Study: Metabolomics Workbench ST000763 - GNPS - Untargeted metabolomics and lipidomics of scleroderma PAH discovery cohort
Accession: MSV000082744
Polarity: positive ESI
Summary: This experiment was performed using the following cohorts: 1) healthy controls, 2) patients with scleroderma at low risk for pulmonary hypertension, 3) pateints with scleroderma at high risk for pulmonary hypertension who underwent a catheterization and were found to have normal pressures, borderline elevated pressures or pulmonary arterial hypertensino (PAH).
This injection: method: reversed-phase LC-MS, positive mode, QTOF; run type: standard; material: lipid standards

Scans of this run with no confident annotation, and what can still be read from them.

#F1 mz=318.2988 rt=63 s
70.0692 2
88.0809 6
199.1306 2
256.2632 20 C16H34NO+ loss of C2H6O2
257.9661 13
318.3011 100 C18H40NO3+ (precursor)
Identity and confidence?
Ion C18H40NO3+, likely [M+H]+ of C18H39NO3; structure open. (p = 0.76)

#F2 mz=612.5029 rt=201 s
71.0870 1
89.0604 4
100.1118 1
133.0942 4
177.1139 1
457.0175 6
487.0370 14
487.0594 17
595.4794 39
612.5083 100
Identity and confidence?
Losses from the precursor: NH3 to 595.4794. Fragments with one fitting formula: 89.0604 C4H9O2+.

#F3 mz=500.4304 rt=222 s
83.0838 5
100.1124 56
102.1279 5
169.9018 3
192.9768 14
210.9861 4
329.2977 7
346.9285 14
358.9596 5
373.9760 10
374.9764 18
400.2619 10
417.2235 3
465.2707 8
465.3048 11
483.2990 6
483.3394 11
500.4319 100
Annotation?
Best ion formula, uncertain: C29H58NO5+.

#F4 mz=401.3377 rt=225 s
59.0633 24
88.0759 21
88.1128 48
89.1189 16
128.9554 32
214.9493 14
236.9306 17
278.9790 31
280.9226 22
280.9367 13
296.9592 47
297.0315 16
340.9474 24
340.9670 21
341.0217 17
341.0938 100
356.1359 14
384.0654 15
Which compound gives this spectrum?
Fragments with one fitting formula: 88.1128 C5H14N+, 88.0759 C4H10NO+.

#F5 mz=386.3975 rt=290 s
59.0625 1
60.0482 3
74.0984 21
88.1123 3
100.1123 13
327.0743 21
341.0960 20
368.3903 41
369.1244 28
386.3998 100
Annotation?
Ion C24H52NO2+, likely [M+H]+ of C24H51NO2; structure open.

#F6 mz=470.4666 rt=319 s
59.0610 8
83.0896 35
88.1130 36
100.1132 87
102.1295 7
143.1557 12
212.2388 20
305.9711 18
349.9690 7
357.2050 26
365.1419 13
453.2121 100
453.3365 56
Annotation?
Fragments with one fitting formula: 143.1557 C8H19N2+, 100.1132 C6H14N+, 88.1130 C5H14N+, 59.0610 C2H7N2+.

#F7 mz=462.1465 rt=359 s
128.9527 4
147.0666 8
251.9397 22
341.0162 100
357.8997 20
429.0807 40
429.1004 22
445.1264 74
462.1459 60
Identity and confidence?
Likely siloxane background ion. (p = 0.95)

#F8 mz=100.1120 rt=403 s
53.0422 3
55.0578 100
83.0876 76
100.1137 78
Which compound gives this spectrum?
The ion is C6H14N+.

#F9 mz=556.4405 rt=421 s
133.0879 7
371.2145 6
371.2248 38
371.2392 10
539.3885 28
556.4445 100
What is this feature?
The ion is C28H62NO9+. This scan alone may not settle the call.

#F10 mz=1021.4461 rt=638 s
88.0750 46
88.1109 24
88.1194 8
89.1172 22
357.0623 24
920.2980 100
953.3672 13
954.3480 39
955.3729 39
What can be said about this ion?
Fragments with one fitting formula: 88.1109 C5H14N+, 88.0750 C4H10NO+.
